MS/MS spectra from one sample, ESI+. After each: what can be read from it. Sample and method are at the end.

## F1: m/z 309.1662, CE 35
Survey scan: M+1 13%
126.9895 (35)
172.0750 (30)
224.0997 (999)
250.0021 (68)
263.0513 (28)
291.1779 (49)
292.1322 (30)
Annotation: Formula candidates: C12H25N2O7+ (49% of fragment height). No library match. Retention time: 1478 s.

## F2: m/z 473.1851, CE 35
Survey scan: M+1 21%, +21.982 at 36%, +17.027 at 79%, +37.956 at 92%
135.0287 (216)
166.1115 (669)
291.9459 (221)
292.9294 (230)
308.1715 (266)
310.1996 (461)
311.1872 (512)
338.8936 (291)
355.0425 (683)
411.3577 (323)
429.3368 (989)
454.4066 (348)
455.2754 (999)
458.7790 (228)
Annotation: No formula scored well. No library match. Retention time: 1711 s.

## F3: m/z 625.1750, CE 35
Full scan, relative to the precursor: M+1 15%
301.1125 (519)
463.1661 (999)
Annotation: Formula candidates: C28H33O16+ (84% of fragment height). The first would be C28H32O16 as [M+H]+. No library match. Retention time: 1812 s.

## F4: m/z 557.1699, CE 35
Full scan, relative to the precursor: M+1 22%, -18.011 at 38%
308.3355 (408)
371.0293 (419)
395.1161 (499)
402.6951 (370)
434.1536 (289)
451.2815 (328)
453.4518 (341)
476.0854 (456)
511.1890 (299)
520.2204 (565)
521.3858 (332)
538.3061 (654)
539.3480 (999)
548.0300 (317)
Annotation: Precursor loses C6H10O5 to 395.1161. No formula scored well. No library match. Retention time: 1991 s.

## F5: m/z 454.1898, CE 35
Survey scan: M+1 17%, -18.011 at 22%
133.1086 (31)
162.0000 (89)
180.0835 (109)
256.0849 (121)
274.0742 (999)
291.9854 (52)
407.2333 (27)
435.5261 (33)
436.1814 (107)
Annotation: No formula scored well. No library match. Retention time: 2072 s.

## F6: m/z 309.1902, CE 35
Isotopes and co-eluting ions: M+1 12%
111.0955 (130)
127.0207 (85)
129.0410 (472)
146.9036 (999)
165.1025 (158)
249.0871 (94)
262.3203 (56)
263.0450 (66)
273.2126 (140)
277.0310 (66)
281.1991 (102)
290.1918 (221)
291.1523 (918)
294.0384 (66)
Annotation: Precursor loses HCl to 273.2126. No formula scored well. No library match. Retention time: 2300 s.

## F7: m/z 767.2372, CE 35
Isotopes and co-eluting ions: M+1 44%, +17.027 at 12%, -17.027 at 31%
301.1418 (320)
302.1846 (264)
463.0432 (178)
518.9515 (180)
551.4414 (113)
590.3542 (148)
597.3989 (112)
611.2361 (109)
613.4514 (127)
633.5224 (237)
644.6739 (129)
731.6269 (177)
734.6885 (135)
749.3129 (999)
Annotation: Tentative composition C33H44NaO19+. Some main peaks are unassigned, so the spectrum may be mixed. Retention time: 3576 s.

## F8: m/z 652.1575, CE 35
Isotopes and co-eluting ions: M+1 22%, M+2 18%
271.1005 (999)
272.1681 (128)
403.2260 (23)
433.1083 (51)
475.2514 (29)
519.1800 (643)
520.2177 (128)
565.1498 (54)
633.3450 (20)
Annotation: Tentative composition C29H31O17+. The selected precursor is its M+1 isotope peak. Retention time: 3641 s.

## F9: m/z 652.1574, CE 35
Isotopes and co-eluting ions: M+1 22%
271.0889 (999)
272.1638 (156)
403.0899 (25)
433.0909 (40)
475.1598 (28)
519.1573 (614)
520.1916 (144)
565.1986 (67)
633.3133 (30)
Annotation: Tentative composition C29H31O17+. The selected precursor is its M+1 isotope peak. Retention time: 3696 s.

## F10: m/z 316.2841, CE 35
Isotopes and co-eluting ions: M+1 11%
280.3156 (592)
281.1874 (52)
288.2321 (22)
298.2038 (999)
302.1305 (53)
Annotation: Tentative composition C18H38NO3+. Some main peaks are unassigned, so the spectrum may be mixed. Retention time: 3713 s.

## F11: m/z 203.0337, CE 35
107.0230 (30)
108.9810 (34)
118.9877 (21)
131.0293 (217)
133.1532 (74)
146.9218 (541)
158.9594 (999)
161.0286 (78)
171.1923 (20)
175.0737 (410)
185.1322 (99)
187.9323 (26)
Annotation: Reads as inorganic or metal-containing ion. A better scan would help confirm this. (p = 0.78). Retention time: 5314 s.

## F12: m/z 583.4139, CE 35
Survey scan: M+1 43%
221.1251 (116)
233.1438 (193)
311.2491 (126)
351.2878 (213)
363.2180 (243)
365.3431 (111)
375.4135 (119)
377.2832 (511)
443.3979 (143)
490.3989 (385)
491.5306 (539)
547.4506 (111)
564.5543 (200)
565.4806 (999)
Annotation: Tentative composition C40H55O3+. Some main peaks are unassigned, so the spectrum may be mixed. Retention time: 6007 s.

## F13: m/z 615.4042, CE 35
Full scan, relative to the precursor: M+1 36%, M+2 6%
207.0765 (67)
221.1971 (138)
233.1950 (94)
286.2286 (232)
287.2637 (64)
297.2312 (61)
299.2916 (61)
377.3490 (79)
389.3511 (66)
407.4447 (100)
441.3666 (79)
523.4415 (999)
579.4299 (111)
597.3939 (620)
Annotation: Precursor loses H2O to 597.3939, HCl to 579.4299. No formula scored well. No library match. Retention time: 6267 s.

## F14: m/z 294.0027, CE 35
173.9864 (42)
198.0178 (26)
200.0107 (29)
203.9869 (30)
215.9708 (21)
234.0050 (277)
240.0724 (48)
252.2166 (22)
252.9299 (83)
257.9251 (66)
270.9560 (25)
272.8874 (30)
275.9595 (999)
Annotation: Reads as inorganic or metal-containing ion. A better scan would help confirm this. (p = 0.78). Retention time: 6311 s.

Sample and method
Listed for the study as a whole: Petroselinum crispum, blank sample
Mass spectrometer: LTQ-FT (Thermo Fisher Scientific)
Sample: cultivar: Paramount; organism: Petroselinum crispum; treatment: cultivation shelf grown, 34S labeled
Dataset: LC-MS analysis of parsley
Repository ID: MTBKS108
